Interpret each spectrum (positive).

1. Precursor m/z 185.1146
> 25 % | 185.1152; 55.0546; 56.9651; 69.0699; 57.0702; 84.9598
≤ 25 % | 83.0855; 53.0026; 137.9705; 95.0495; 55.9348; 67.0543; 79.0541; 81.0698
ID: Best ion formula, uncertain: C8H18NaO3+. This scan alone may not settle the call. Confidence 0.74. tR 7.1 min.
Peak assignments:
m/z 185.1152 precursor
m/z 83.0855 C6H11+ (loss of C2H7NaO3)
m/z 81.0698 C6H9+ (loss of C2H9NaO3)
m/z 79.0541 C6H7+ (loss of C2H11NaO3)
m/z 69.0699 C5H9+ (loss of C3H9NaO3)
m/z 67.0543 C5H7+ (loss of C3H11NaO3)
m/z 57.0702 C4H9+ (loss of C4H9NaO3)
m/z 55.0546 C4H7+ (loss of C4H11NaO3)

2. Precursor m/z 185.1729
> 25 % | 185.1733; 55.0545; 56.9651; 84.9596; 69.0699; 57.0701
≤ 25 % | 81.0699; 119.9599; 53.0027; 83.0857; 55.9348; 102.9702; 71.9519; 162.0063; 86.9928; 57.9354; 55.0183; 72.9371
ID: Best ion formula, uncertain: C11H22NO+. The selected precursor is its M+1 isotope peak. Confidence 0.73. tR 7.1 min.

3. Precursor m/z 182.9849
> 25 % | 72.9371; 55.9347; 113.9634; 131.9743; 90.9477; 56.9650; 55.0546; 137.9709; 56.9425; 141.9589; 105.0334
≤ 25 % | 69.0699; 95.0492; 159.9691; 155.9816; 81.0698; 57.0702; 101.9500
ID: Likely inorganic or metal-containing ion. Confidence 0.80. tR 7.0 min.

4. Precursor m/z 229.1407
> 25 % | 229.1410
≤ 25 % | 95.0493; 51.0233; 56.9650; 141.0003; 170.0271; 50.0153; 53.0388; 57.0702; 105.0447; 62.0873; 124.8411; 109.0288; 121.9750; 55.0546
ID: Likely formula C10H22O4 ([M+Na]+, ion C10H22NaO4+). Another ion of the same compound would help confirm this. Confidence 0.73. tR 7.1 min.
Peak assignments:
m/z 229.1410 precursor
m/z 95.0493 C6H7O+ (loss of C4H15NaO3)
m/z 57.0702 C4H9+ (loss of C6H13NaO4)
m/z 55.0546 C4H7+ (loss of C6H15NaO4)
m/z 53.0388 C4H5+ (loss of C6H17NaO4)
m/z 51.0233 C4H3+ (loss of C6H19NaO4)
m/z 50.0153 C4H2+•

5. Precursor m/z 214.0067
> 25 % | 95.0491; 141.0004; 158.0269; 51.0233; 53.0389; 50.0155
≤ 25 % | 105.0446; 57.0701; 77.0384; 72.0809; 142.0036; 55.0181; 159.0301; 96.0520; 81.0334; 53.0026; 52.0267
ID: No confident formula. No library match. tR 7.0 min.

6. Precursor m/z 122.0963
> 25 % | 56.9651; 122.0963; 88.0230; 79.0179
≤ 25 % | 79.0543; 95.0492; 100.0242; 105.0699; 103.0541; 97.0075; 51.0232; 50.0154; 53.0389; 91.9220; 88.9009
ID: Composition C8H12N+; not identified further. This scan alone may not settle the call. Some main peaks are unassigned, so the spectrum may be mixed. tR 7.0 min.

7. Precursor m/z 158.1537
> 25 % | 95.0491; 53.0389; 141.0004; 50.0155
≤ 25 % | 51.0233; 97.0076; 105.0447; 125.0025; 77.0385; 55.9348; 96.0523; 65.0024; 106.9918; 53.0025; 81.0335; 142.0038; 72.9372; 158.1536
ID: Best ion formula, uncertain: C9H20NO+. The call may need more than this one scan. Some main peaks are unassigned, so the spectrum may be mixed. tR 7.1 min.

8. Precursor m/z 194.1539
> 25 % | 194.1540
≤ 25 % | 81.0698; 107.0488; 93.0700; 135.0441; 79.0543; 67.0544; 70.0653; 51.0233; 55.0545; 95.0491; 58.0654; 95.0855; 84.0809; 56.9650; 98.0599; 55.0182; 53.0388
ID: Likely formula C12H19NO ([M+H]+, ion C12H20NO+). Confidence 0.73. tR 7.1 min.
Peak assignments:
m/z 194.1540 precursor
m/z 107.0488 C7H7O+ (loss of C5H13N)
m/z 98.0599 C5H8NO+ (loss of C7H12)
m/z 95.0855 C7H11+ (loss of C5H9NO)
m/z 95.0491 C6H7O+ (loss of C6H13N)
m/z 93.0700 C7H9+ (loss of C5H11NO)
m/z 84.0809 C5H10N+ (loss of C7H10O)
m/z 81.0698 C6H9+ (loss of C6H11NO)
m/z 79.0543 C6H7+ (loss of C6H13NO)
m/z 70.0653 C4H8N+ (loss of C8H12O)
m/z 67.0544 C5H7+ (loss of C7H13NO)
m/z 58.0654 C3H8N+ (loss of C9H12O)
m/z 55.0545 C4H7+ (loss of C8H13NO)
m/z 55.0182 C3H3O+ (loss of C9H17N)
m/z 53.0388 C4H5+ (loss of C8H15NO)
m/z 51.0233 C4H3+ (loss of C8H17NO)
Structure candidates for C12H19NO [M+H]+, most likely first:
1-azatricyclo[7.3.1.05,13]tridecan-2-one, O=C1CCC2CCCC3CCCN1C32, p=0.16
other, p=0.84

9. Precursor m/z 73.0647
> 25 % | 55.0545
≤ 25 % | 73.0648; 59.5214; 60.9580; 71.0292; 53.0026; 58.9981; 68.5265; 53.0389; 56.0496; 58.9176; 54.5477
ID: Likely formula C4H8O ([M+H]+, ion C4H9O+). Confidence 0.95. tR 7.0 min.
Peak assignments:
m/z 73.0648 precursor
m/z 55.0545 C4H7+ (loss of H2O)
Structure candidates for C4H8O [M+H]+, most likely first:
Tetrahydrofuran, C1CCOC1, p=0.34
Butanone, CCC(C)=O, p=0.08
2-methylpropanal, CC(C)C=O, p=0.06
Cyclobutanol, OC1CCC1, p=0.03
other, p=0.49

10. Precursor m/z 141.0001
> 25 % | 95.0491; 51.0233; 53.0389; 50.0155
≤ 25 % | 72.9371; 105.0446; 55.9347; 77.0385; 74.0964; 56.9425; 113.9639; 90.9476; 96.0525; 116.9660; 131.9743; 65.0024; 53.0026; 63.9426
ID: Composition C6H5O2S+; not identified further. Possibly formed in the source. Some main peaks are unassigned, so the spectrum may be mixed. tR 7.1 min.

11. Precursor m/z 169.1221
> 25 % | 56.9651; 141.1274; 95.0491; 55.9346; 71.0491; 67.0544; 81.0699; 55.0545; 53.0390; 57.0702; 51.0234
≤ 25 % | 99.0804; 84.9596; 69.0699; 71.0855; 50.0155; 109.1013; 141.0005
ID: Composition C10H17O2+; not identified further. Confidence 0.99. tR 7.0 min.
Peak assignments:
m/z 141.1274 C9H17O+ (loss of CO)
m/z 109.1013 C8H13+ (loss of C2H4O2)
m/z 99.0804 C6H11O+ (loss of C4H6O)
m/z 95.0491 C6H7O+ (loss of C4H10O)
m/z 81.0699 C6H9+ (loss of C4H8O2)
m/z 71.0855 C5H11+ (loss of C5H6O2)
m/z 71.0491 C4H7O+ (loss of C6H10O)
m/z 69.0699 C5H9+ (loss of C5H8O2)
m/z 67.0544 C5H7+ (loss of C5H10O2)
m/z 57.0702 C4H9+ (loss of C6H8O2)
m/z 55.0545 C4H7+ (loss of C6H10O2)
m/z 53.0390 C4H5+ (loss of C6H12O2)
m/z 51.0234 C4H3+ (loss of C6H14O2)
m/z 50.0155 C4H2+•

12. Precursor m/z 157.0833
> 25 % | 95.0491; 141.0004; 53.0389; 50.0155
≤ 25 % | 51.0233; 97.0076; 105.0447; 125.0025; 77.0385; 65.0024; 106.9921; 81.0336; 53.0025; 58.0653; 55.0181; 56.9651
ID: Best ion formula, uncertain: C6H14NaO3+. The call may need more than this one scan. tR 7.0 min.

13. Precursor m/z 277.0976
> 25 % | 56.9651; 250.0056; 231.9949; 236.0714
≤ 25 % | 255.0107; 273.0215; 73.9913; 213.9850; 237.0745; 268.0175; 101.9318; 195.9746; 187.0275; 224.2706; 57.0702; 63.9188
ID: Likely calcium adduct ion: CaC14H18N2Na+. Confidence 0.79. tR 7.1 min.

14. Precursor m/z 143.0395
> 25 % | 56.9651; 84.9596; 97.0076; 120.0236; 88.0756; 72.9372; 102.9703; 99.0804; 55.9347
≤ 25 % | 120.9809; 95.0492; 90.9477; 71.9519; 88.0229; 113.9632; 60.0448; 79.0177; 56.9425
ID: By mass alone: 95.0492 C6H7O+. No confident formula. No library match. tR 7.1 min.

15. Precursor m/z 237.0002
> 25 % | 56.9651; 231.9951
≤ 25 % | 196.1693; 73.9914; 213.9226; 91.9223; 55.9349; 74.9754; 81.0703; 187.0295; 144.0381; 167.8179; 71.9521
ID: Likely calcium adduct ion: CaC8H9N2O2S+. Confidence 0.56. tR 7.1 min.

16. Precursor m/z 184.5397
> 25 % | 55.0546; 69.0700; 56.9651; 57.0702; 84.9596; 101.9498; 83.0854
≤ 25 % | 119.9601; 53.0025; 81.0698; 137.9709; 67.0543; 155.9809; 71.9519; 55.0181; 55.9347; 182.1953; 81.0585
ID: No confident formula. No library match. tR 7.0 min.

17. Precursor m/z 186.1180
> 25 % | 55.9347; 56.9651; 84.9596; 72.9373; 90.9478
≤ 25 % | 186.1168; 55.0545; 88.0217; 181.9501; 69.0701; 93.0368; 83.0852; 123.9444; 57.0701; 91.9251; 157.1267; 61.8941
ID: Best ion formula, uncertain: C8H18NaO3+. The selected precursor is its M+1 isotope peak. tR 7.0 min.

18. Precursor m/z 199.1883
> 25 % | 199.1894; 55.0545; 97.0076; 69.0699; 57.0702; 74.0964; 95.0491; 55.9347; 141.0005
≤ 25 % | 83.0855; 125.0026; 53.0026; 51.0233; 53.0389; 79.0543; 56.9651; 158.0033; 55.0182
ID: By mass alone: 74.0964 C4H12N+. No confident formula. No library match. tR 7.1 min.

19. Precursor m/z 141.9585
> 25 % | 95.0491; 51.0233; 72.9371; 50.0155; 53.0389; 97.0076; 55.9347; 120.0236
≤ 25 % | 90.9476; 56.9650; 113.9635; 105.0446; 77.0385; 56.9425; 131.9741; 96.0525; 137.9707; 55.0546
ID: Likely iron adduct ion: FeC3H4NO2+. Confidence 0.97. tR 7.0 min.

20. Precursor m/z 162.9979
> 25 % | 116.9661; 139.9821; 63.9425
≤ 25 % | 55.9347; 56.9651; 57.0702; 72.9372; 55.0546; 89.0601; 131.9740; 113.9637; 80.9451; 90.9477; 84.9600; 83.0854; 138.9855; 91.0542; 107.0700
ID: Likely inorganic or metal-containing ion. Confidence 0.80. tR 7.1 min.

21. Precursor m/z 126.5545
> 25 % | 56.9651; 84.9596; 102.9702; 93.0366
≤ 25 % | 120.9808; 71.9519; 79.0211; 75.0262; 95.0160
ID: Likely inorganic or metal-containing ion. Confidence 0.80. tR 7.0 min.

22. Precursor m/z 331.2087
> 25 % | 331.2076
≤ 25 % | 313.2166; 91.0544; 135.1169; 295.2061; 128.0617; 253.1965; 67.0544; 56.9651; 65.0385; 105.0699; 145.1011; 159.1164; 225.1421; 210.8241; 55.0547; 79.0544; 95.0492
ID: Likely formula C15H32O6 ([M+Na]+, ion C15H32NaO6+). Class: Organooxygen compounds. Another ion of the same compound would help confirm this. Confidence 0.86. tR 7.1 min.
Peak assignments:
m/z 331.2076 precursor
m/z 159.1164 C12H15+ (loss of C3H17NaO6)
m/z 145.1011 C11H13+ (loss of C4H19NaO6)
m/z 135.1169 C10H15+ (loss of C5H17NaO6)
m/z 105.0699 C8H9+
m/z 95.0492 C6H7O+
m/z 91.0544 C7H7+
m/z 79.0544 C6H7+
m/z 67.0544 C5H7+
m/z 65.0385 C5H5+
m/z 55.0547 C4H7+

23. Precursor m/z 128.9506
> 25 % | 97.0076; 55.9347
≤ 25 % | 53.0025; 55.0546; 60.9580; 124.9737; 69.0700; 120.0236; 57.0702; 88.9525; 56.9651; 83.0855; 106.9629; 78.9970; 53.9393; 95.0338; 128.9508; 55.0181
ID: Likely iron adduct ion: FeC2H3NO2+. Confidence 0.97. tR 7.1 min.

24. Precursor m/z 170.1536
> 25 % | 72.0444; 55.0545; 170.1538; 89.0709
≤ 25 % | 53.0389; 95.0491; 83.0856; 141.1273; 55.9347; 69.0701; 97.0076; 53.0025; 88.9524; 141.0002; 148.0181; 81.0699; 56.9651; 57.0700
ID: Likely formula C10H19NO ([M+H]+, ion C10H20NO+). Confidence 0.79. tR 7.0 min.
Peak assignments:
m/z 170.1538 precursor
m/z 141.1273 C9H17O+ (loss of CH3N)
m/z 83.0856 C6H11+ (loss of C4H9NO)
m/z 81.0699 C6H9+ (loss of C4H11NO)
m/z 72.0444 C3H6NO+ (loss of C7H14)
m/z 69.0701 C5H9+ (loss of C5H11NO)
m/z 57.0700 C4H9+ (loss of C6H11NO)
m/z 55.0545 C4H7+ (loss of C6H13NO)
m/z 53.0389 C4H5+ (loss of C6H15NO)
m/z 53.0025 C3HO+ (loss of C7H19N)

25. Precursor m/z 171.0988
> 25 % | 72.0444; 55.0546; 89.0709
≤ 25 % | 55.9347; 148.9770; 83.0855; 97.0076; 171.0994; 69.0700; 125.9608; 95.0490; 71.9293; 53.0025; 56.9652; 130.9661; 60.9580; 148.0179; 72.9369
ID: No confident formula. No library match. tR 7.0 min.

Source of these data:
Organism or sample type: Homo sapiens
Acquired on: Q Exactive
Material: plasma
Clinical group: first episode psychosis
Study: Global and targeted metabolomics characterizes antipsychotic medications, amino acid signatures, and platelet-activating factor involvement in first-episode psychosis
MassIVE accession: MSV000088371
